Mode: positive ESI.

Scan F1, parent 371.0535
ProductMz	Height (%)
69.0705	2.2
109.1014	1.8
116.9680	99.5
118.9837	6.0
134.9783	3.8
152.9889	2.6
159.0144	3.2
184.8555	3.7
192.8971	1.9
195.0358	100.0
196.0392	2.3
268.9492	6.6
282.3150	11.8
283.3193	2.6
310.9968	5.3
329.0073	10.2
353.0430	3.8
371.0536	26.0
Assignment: Likely metal adduct ion. Confidence 0.78. Retention 5.0 min.

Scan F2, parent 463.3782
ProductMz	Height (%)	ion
57.0706	19.5	C4H9+
69.0703	36.5	C5H9+
81.0704	39.8	C6H9+
93.0701	42.0	C7H9+
95.0858	32.3	C7H11+
105.0701	34.7	C8H9+
107.0858	32.9	C8H11+
119.0854	47.9	C9H11+
121.1011	21.3	C9H13+
133.1010	23.0	C10H13+
161.1325	23.8	C12H17+
175.1476	40.8	C13H19+
389.3403	46.4
403.3564	21.5
413.3406	69.8
431.3524	90.0	C28H47O3+
445.3675	28.8	C29H49O3+
463.3810	100.0	C29H51O4+ (precursor)
Assignment: Likely formula C29H50O4 ([M+H]+, ion C29H51O4+). Confidence 0.70. Retention 5.0 min.

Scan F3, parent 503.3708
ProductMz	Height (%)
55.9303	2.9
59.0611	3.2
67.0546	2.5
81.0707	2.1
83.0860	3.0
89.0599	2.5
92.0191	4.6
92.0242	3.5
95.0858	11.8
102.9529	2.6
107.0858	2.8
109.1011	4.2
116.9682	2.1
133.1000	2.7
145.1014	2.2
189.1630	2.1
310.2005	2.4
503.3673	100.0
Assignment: Fragments with one fitting formula: 145.1014 C11H13+, 109.1011 C8H13+, 107.0858 C8H11+, 95.0858 C7H11+, 92.0242 C4H2N3+, 89.0599 C4H9O2+, 83.0860 C6H11+, 67.0546 C5H7+. No formula scored well. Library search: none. Retention 5.1 min.

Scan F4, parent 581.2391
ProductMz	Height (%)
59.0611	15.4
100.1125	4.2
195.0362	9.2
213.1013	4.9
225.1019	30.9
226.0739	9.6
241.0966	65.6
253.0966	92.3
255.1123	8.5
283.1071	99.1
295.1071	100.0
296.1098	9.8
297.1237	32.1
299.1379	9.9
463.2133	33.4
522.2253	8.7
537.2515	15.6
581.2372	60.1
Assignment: Best ion formula, uncertain: C33H33N4O6+. Retention 5.1 min.

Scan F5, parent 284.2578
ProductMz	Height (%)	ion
55.0550	7.3	C4H7+
57.0706	15.0	C4H9+
69.0704	15.5	C5H9+
70.0657	13.9	C4H8N+
71.0861	14.4	C5H11+
83.0861	9.8	C6H11+
85.1017	8.3	C6H13+
92.0240	4.6
97.1013	6.8	C7H13+
101.0599	5.2	C5H9O2+
198.2213	71.8	C13H28N+
199.2243	3.9
240.2680	100.0
241.0960	6.6
241.2716	30.5
242.1004	4.3
242.2474	26.0	C15H32NO+
284.2581	33.1	C17H34NO2+ (precursor)
Assignment: Composition C17H34NO2+; not identified further. Confidence 0.99. Retention 5.1 min.

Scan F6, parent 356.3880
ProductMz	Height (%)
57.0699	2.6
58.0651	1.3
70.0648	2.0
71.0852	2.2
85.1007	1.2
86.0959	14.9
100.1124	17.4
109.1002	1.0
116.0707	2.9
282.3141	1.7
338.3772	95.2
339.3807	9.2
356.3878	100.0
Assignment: Likely formula C23H49NO ([M+H]+, ion C23H50NO+). Retention 5.2 min.

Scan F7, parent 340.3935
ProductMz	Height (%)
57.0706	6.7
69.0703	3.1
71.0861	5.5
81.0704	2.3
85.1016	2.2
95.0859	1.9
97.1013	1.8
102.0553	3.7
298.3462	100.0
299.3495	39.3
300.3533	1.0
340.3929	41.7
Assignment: Composition C23H50N+; not identified further. Retention 5.2 min.

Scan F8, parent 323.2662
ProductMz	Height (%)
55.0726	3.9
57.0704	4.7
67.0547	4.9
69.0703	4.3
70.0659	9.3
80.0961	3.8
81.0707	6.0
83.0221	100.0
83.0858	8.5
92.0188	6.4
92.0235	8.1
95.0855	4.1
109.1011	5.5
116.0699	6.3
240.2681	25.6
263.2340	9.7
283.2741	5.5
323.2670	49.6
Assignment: Fragments with one fitting formula: 109.1011 C8H13+, 83.0858 C6H11+. No formula scored well. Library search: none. Retention 5.2 min.

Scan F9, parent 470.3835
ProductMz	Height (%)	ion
57.0706	23.5	C4H9+
67.0549	14.6	C5H7+
71.0862	35.9	C5H11+
81.0703	17.0	C6H9+
85.1017	19.5	C6H13+
89.0601	42.6
92.0207	20.2
105.0338	48.5	C7H5O+
121.0649	59.9	C8H9O+
133.0859	19.1
146.0598	32.6
159.0913	46.6
165.0907	32.7	C10H13O2+
188.0703	100.0
189.0740	21.0
205.0965	39.4
271.1534	90.1
397.2943	49.1
Assignment: Composition C27H52NO5+; not identified further. This scan alone may not settle the call. Confidence 0.96. Retention 5.3 min.

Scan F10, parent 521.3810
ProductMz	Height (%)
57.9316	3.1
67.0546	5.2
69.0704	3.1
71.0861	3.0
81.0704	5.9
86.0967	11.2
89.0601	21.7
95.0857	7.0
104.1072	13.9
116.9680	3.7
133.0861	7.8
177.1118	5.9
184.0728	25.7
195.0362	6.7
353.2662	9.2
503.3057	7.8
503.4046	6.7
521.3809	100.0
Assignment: Fragments with one fitting formula: 133.0861 C6H13O3+, 104.1072 C5H14NO+, 95.0857 C7H11+, 89.0601 C4H9O2+, 86.0967 C5H12N+, 81.0704 C6H9+, 71.0861 C5H11+, 69.0704 C5H9+, 67.0546 C5H7+. No formula scored well. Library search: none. Retention 5.3 min.

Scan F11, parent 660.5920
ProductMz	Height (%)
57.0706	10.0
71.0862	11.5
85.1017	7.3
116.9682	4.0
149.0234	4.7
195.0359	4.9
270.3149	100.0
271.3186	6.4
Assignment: Best ion formula, uncertain: C42H78NO4+. Retention 5.3 min.

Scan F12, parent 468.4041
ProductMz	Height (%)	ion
57.0705	2.3
58.0659	1.7
59.0609	1.8
67.0549	2.0
69.0705	2.9
71.0498	4.9	C4H7O+
71.0862	1.6
81.0703	4.4	C6H9+
83.0861	2.0
85.1017	1.8
88.0396	1.5
93.0701	2.0
95.0859	1.9
97.1013	1.3
99.0444	100.0	C5H7O2+
100.1121	1.9
109.1016	2.3
468.4041	38.0	C28H54NO4+ (precursor)
Assignment: Best ion formula, uncertain: C28H54NO4+. Confidence 0.53. Retention 5.3 min.

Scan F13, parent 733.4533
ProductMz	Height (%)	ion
69.0340	2.9
116.9681	3.3
121.1013	4.6	C9H13+
135.0803	35.4	C9H11O+
137.0959	3.1
149.0958	22.2	C10H13O+
151.0750	40.6	C9H11O2+
163.1477	11.8	C12H19+
165.0906	4.8	C10H13O2+
189.1272	3.4
191.1426	100.0	C13H19O+
192.1459	6.6
195.0354	5.2
207.1375	40.3	C13H19O2+
410.1682	4.1
508.2780	3.8
698.4175	8.4	C42H56N3O6+
716.4267	7.8	C42H58N3O7+
Assignment: Best ion formula, uncertain: C42H61N4O7+. Confidence 0.53. Retention 5.4 min.

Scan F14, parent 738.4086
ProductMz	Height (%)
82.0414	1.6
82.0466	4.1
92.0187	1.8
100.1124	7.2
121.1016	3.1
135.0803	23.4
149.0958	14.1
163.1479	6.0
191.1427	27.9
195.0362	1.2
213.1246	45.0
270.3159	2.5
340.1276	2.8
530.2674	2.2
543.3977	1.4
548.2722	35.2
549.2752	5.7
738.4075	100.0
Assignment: Fragments with one fitting formula: 135.0803 C9H11O+, 121.1016 C9H13+, 100.1124 C6H14N+. No formula scored well. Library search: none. Retention 5.4 min.

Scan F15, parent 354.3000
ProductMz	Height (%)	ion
57.0706	6.6	C4H9+
59.0499	23.3	C3H7O+
69.0704	5.1	C5H9+
70.0657	49.8	C4H8N+
71.0861	5.2	C5H11+
81.0704	5.9	C6H9+
83.0860	7.2	C6H11+
87.0445	11.3	C4H7O2+
90.0554	36.2	C3H8NO2+
95.0857	8.0	C7H11+
101.0963	4.1	C6H13O+
103.0756	100.0	C5H11O2+
109.1010	6.3	C8H13+
116.0707	78.4	C5H10NO2+
119.0703	4.3	C5H11O3+
175.1323	7.2	C9H19O3+
336.3622	8.3
354.3004	33.5	C21H40NO3+ (precursor)
Assignment: Likely N-Palmitoyl proline, CCCCCCCCCCCCCCCC(=O)N1CCCC1C(=O)O or a close isomer (C21H39NO3, [M+H]+). Confidence 0.77. Retention 5.4 min.
Possible structures for C21H39NO3 [M+H]+ (probability): N-Palmitoyl proline, CCCCCCCCCCCCCCCC(=O)N1CCCC1C(=O)O (77%) | not listed (23%)

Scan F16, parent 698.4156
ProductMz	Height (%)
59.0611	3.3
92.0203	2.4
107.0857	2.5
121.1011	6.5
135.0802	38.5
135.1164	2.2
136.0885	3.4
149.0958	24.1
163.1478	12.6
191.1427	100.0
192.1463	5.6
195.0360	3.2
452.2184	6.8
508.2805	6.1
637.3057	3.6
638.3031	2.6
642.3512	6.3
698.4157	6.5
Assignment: Fragments with one fitting formula: 135.0802 C9H11O+, 121.1011 C9H13+. No formula scored well. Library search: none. Retention 5.4 min.

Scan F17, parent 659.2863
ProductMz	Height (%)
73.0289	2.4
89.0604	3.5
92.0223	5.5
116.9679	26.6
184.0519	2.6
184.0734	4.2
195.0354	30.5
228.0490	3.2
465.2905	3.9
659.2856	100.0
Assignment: Best ion formula, uncertain: C33H50NaO8P2+. Another ion of the same compound would help confirm this. Retention 5.4 min.

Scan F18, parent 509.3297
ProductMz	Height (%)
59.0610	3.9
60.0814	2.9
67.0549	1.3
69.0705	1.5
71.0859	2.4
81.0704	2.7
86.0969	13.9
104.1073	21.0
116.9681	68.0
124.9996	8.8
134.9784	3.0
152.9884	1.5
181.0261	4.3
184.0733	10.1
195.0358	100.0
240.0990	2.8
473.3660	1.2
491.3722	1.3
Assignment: Fragments with one fitting formula: 104.1073 C5H14NO+, 86.0969 C5H12N+. No formula scored well. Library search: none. Retention 5.5 min.

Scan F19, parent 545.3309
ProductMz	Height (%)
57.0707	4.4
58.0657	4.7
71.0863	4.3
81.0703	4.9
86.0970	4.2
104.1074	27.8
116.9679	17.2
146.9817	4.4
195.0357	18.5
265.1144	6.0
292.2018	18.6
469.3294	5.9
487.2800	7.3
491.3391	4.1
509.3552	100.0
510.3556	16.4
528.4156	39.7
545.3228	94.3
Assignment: Precursor loses HCl to 509.3552. Fragments with one fitting formula: 104.1074 C5H14NO+. No formula scored well. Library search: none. Retention 5.5 min.

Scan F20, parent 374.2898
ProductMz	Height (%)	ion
55.0549	4.6	C4H7+
57.0705	2.7
59.0611	9.4
60.0814	3.4
69.0705	3.8
75.0446	50.3	C3H7O2+
81.0704	3.2
83.0858	2.9
85.0652	100.0	C5H9O+
95.0857	2.3
109.1015	8.8	C8H13+
137.0455	12.9	C4H9O5+
238.9995	3.0
239.2353	3.6
240.2674	3.4
265.2527	2.5
298.2744	14.4	C18H36NO2+
374.2899	44.7	C20H40NO5+ (precursor)
Assignment: Best ion formula, uncertain: C20H40NO5+. Confidence 0.59. Retention 5.5 min.

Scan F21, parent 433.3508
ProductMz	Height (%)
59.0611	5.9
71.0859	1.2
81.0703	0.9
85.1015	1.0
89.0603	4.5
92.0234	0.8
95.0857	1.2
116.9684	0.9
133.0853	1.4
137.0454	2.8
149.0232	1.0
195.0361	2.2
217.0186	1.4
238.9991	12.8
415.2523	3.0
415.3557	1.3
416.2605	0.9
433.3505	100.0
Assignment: Fragments with one fitting formula: 149.0232 C8H5O3+, 95.0857 C7H11+, 89.0603 C4H9O2+, 85.1015 C6H13+, 81.0703 C6H9+, 71.0859 C5H11+. No formula scored well. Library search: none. Retention 5.5 min.

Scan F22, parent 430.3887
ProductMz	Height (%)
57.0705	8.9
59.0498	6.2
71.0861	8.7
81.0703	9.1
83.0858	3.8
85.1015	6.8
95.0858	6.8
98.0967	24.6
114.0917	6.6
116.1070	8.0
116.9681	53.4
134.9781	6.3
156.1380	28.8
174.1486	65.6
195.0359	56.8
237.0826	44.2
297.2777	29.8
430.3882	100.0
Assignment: Likely formula C25H51NO4 ([M+H]+, ion C25H52NO4+). Retention 5.5 min.

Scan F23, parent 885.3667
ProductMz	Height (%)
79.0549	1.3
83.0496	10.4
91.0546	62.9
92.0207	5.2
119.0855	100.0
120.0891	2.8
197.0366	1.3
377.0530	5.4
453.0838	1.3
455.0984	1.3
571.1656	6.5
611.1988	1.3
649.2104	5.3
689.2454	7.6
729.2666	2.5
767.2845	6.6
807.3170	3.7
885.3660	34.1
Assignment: Fragments with one fitting formula: 119.0855 C9H11+, 91.0546 C7H7+, 83.0496 C5H7O+. No formula scored well. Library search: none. Retention 5.6 min.

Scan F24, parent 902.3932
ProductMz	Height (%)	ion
83.0497	8.1	C5H7O+
91.0546	54.8	C7H7+
92.0179	1.6
92.0238	2.9
119.0855	100.0	C9H11+
120.0888	3.2
337.0243	1.6
377.0544	7.4
531.1295	2.0
571.1613	5.3	C36H29O3P2+
649.2115	12.1	C35H39O8P2+
689.2416	12.4
729.2705	3.3
767.2842	6.4
768.2824	1.6
807.3132	3.9
885.3659	48.8
886.3691	9.2
Assignment: Best ion formula, uncertain: C53H62NO8P2+. Confidence 0.58. Retention 5.6 min.
Possible structures for C53H58O8P2 [M+NH4]+ (probability): CC(C)(c1ccccc1)c1ccc(OP2(=O)OCC3(CO2)COP(=O)(Oc2ccc(C(C)(C)c4ccccc4)cc2C(C)(C)c2ccccc2)OC3)c(C(C)(C)c2ccccc2)c1 (46%) | not listed (54%)

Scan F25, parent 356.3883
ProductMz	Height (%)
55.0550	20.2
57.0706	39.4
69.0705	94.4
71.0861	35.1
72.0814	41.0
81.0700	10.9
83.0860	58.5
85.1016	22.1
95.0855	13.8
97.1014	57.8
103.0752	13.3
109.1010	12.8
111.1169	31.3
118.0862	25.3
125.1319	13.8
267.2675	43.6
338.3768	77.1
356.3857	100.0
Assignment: Fragments with one fitting formula: 118.0862 C5H12NO2+, 111.1169 C8H15+, 109.1010 C8H13+, 103.0752 C5H11O2+, 97.1014 C7H13+, 95.0855 C7H11+, 85.1016 C6H13+, 83.0860 C6H11+, 81.0700 C6H9+, 72.0814 C4H10N+, 71.0861 C5H11+, 69.0705 C5H9+. No formula scored well. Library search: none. Retention 5.6 min.

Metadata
Organism or sample type: Homo sapiens
MS platform: Q-Exactive MS
Study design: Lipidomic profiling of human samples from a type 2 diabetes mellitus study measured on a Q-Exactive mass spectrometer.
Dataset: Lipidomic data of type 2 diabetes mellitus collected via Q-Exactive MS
